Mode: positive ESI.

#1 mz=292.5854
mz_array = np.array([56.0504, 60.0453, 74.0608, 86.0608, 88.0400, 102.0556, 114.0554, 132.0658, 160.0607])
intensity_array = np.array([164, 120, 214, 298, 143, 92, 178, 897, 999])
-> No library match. Formula: undetermined. Fragments with one fitting formula: 88.0400 C3H6NO2+, 86.0608 C4H8NO+, 74.0608 C3H8NO+, 60.0453 C2H6NO+, 56.0504 C3H6N+. It comes off at 57 s.

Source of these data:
Species: Mus musculus domesticus
Instrument: Q Exactive
Material: serum
Dataset: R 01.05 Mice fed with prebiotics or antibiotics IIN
Tags: Mice serum, antibiotics, prebiotics
